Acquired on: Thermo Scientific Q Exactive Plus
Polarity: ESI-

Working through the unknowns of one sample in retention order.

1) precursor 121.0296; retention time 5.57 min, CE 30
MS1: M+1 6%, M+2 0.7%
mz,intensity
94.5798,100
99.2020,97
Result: The ion is C7H5O2-. A better scan would help confirm this. Much of the strong signal is not assigned to this ion.

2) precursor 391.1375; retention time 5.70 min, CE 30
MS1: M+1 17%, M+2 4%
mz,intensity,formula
103.9200,3,
114.0197,4,C4H4NO3-
130.0873,3,
186.0419,3,
201.0665,9,C11H9N2O2-
216.0677,3,
216.0890,90,C10H10N5O- (*Cc1c(C)nc2n(C)c3nc[nH]c3c(=O)n12)
217.0929,2,
229.0598,5,
238.0746,3,
244.0839,68,C11H10N5O2- (*C(O)Cc1c(C)nc2n(C)c3nc[nH]c3c(=O)n12)
245.0871,2,
298.0930,11,C11H14N4O6-•
315.1234,4,
341.1009,7,C15H13N6O4-
359.1121,4,
391.1371,100,precursor
Result: Likely COC(=O)NC(C(=O)OC)C(O)Cc1c(C)nc2n(C)c3nc[nH]c3c(=O)n12 (C16H20N6O6, [M-H]-). Class: Carboxylic acids and derivatives.
Ranked candidates for C16H20N6O6 [M-H]-: COC(=O)NC(C(=O)OC)C(O)Cc1c(C)nc2n(C)c3nc[nH]c3c(=O)n12 74% | something else 26%

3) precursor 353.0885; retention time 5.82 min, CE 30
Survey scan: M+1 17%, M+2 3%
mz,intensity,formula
191.0562,100,C7H11O6- quinate
192.0602,2,
353.0881,9,precursor
Result: Likely Chlorogenic Acid, O=C(C=Cc1ccc(O)c(O)c1)OC1CC(O)(C(=O)O)CC(O)C1O (C16H18O9, [M-H]-). Class: Organooxygen compounds.
Ranked candidates for C16H18O9 [M-H]-: Chlorogenic Acid, O=C(C=Cc1ccc(O)c(O)c1)OC1CC(O)(C(=O)O)CC(O)C1O 90% | something else 10%

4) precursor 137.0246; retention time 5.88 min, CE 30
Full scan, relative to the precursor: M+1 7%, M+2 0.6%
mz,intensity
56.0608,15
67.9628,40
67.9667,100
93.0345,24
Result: Likely formula C7H6O3 ([M-H]-, ion C7H5O3-). Much of the strong signal is not assigned to this ion.

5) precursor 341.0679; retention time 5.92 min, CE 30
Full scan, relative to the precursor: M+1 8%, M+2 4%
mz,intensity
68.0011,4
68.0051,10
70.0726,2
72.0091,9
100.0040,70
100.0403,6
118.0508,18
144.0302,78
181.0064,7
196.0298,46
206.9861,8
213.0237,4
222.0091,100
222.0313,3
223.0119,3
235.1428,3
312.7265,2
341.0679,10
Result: Unassigned.

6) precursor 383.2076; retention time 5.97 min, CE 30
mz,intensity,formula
59.0139,49,C2H3O2-
61.0296,31,C2H5O2-
72.9931,57,C2HO3-
75.0087,15,C2H3O3-
101.0243,100,C4H5O3-
105.0557,67,C4H9O3-
135.0454,11,C8H7O2-
213.0227,40,
Result: Tentative composition C20H31O7-. The spectrum may be mixed.

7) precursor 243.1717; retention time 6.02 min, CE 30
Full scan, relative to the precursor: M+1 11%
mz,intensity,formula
61.0647,2,
75.9938,1,
82.0662,2,C5H8N-
89.0240,2,C3H5O3-
130.0872,35,C6H12NO2-
131.0709,5,C6H11O3-
199.1813,25,C11H23N2O-
200.0749,5,
200.1860,2,
243.1713,100,precursor
Result: Tentatively Leucylleucine, CC(C)CC(N)C(=O)NC(CC(C)C)C(=O)O or a related isomer (C12H24N2O3, [M-H]-). Class: Carboxylic acids and derivatives.
Ranked candidates for C12H24N2O3 [M-H]-: H-Leu-Ile-OH, CCC(C)C(NC(=O)C(N)CC(C)C)C(=O)O 7% | Leucylleucine, CC(C)CC(N)C(=O)NC(CC(C)C)C(=O)O 4% | something else 89%

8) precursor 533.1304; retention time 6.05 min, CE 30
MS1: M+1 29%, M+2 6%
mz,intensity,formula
51.9187,2,
85.0294,5,C4H5O2-
175.0401,41,C10H7O3-
191.0563,100,C7H11O6-
270.0268,3,
271.0988,3,
297.0768,69,C17H13O5-
298.0809,3,
341.0672,32,C18H13O7-
342.0684,4,
533.1306,45,precursor
Result: Tentative composition C25H25O13-.

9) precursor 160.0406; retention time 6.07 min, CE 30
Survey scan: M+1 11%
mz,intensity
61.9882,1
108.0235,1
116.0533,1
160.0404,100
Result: The ion is C9H6NO2-.

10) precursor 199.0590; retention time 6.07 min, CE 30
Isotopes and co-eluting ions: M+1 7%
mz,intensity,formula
85.0659,10,C5H9O-
98.9566,26,
114.9515,21,
126.9513,9,
131.0713,100,C6H11O3-
132.0741,3,
142.9465,36,
154.9467,9,
170.9413,16,
Result: Likely formula C6H12O3 ([M-H+HCOONa]-, ion C7H12NaO5-). Another ion of the same compound would help confirm this.

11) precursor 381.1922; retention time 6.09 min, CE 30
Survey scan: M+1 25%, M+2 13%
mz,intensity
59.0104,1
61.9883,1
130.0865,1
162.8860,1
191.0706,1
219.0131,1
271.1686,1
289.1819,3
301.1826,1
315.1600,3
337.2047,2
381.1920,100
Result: Tentative composition C20H29O7-.

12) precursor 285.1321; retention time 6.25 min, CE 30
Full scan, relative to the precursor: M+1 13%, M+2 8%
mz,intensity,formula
85.0658,13,C5H9O-
114.0561,11,
131.0713,100,C6H11O3-
285.1333,22,precursor
Result: Tentative composition C12H22NaO6-. Another ion of the same compound would help confirm this.

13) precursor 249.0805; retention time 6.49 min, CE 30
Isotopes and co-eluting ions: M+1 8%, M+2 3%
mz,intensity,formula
68.8968,4,
96.9599,25,HO4S-
115.9205,1,
249.0800,100,precursor
Result: Tentative composition C10H17O5S-.

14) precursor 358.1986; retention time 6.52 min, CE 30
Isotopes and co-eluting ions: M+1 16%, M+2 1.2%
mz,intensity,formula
68.9842,11,
98.0247,8,C4H4NO2-
123.0445,4,C7H7O2-
130.0872,65,C6H12NO2-
131.0904,5,
138.0923,16,C8H12NO-
140.0721,7,C7H10NO2-
149.0607,8,C9H9O2-
166.0872,40,C9H12NO2-
199.1824,10,C11H23N2O-
225.1609,6,C12H21N2O2-
235.1824,17,C14H23N2O-
243.1722,8,C12H23N2O3-
271.0966,5,
279.1723,16,C15H23N2O3-
323.1614,100,C16H23N2O5-
340.1872,62,C16H26N3O5-
358.1966,63,precursor
Result: Tentatively Asp-Ile-Leu, CCC(C)C(NC(=O)C(N)CC(=O)O)C(=O)NC(CC(C)C)C(=O)O or a related isomer (C16H29N3O6, [M-H]-). Class: Polypeptides.
Ranked candidates for C16H29N3O6 [M-H]-: Asp-Ile-Leu, CCC(C)C(NC(=O)C(N)CC(=O)O)C(=O)NC(CC(C)C)C(=O)O 8% | Asp-Ile-Ile, CCC(C)C(NC(=O)C(NC(=O)C(N)CC(=O)O)C(C)CC)C(=O)O 6% | Asp-Leu-Ile, CCC(C)C(NC(=O)C(CC(C)C)NC(=O)C(N)CC(=O)O)C(=O)O 6% | something else 80%

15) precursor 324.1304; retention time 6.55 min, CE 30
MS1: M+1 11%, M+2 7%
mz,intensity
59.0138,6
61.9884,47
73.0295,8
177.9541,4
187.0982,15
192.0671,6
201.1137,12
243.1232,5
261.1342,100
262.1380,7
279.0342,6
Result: Tentative composition C12H22NO9-.

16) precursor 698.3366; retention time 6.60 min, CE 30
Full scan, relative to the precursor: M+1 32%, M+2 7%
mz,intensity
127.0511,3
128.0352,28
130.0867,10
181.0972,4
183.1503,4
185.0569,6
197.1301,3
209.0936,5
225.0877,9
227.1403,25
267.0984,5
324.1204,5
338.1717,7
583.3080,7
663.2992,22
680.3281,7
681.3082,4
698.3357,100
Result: Neutral losses: NH3 to 681.3082, H2O + NH3 to 663.2992.

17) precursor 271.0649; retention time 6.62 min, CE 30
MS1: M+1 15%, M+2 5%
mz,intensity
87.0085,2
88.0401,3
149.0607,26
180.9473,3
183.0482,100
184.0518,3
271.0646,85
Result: Tentative formulas, best first: C12H15O5S-, score 0.79. The first would be C12H16O5S as [M-H]-. If C12H15O5S-: fragment formulas: 183.0482 C9H11O2S-, 149.0607 C9H9O2-.

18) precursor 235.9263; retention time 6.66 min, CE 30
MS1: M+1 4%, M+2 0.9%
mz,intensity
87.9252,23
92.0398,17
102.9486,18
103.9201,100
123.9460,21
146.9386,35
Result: Reads as inorganic or metal-containing ion.

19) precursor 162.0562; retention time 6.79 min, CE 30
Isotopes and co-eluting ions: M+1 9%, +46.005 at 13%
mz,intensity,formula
57.0235,1,
61.9882,2,
119.0500,25,C8H7O-
126.0050,1,
162.0559,100,precursor
Result: Likely formula C9H9NO2 ([M-H]-, ion C9H8NO2-).

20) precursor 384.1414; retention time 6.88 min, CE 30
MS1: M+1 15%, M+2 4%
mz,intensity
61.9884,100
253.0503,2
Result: Tentative composition C16H22N3O8-.

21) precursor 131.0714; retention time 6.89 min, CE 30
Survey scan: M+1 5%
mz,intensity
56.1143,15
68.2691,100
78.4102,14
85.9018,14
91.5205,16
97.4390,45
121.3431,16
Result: The ion is C6H11O3-. A better scan would help confirm this. Much of the strong signal is not assigned to this ion.

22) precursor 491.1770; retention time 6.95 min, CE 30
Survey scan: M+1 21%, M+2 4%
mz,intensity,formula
53.9302,4,
59.0138,16,C2H3O2-
68.9018,4,
71.0137,5,C3H3O2-
75.0086,6,C2H3O3-
85.0295,13,C4H5O2-
113.0246,13,C5H5O3-
174.7941,5,
181.0880,6,
201.9633,4,
249.0622,15,C9H13O8-
267.0726,13,C9H15O9-
441.5132,5,
454.9693,5,
491.1763,100,precursor
Result: Tentative composition C21H31O13-.

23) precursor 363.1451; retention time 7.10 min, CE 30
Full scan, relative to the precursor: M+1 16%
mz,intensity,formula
71.0140,5,C3H3O2-
134.0372,6,
139.0406,7,C7H7O3-
146.0379,15,C9H6O2-•
149.0605,32,C9H9O2-
161.0606,11,C10H9O2-
165.0556,33,C9H9O3-
166.0634,16,C9H10O3-•
167.0712,100,C9H11O3-
179.0712,71,C10H11O3-
183.0291,8,C8H7O5-
202.9287,5,
221.0829,16,
225.0774,18,C11H13O5-
302.0282,4,
315.1244,15,C18H19O5-
319.0794,9,
327.1244,9,C19H19O5-
Result: Tentatively COc1cc(C(O)C(CO)Oc2ccc(CCCO)cc2O)ccc1O (C19H24O7, [M-H]-).
Ranked candidates for C19H24O7 [M-H]-: COc1cc(C(O)C(CO)Oc2ccc(CCCO)cc2O)ccc1O 69% | something else 31%

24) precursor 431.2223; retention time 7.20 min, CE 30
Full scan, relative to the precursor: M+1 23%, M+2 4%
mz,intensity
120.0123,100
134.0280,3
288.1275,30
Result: Tentative formulas, best first: C20H35N2O6S-, score 0.87. The first would be C20H36N2O6S as [M-H]-. If C20H35N2O6S-: fragments: 288.1275 C13H22NO4S-, 120.0123 C3H6NO2S-.

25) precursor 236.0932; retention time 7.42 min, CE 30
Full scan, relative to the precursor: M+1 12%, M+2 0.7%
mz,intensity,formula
69.0053,8,
69.0955,2,
70.0276,2,
87.9252,7,
88.0403,100,C3H6NO2-
91.0547,3,
102.9486,4,
103.9202,15,
106.9436,2,
123.9466,3,
146.9387,7,
147.0454,10,C9H7O2-
164.0717,4,C9H10NO2-
175.8682,3,
236.0924,64,precursor
Result: Tentatively N-lactoyl-phenylalanine, CC(O)C(=O)NC(Cc1ccccc1)C(=O)O (C12H15NO4, [M-H]-). Class: Carboxylic acids and derivatives.
Ranked candidates for C12H15NO4 [M-H]-: N-lactoyl-phenylalanine, CC(O)C(=O)NC(Cc1ccccc1)C(=O)O 53% | something else 47%
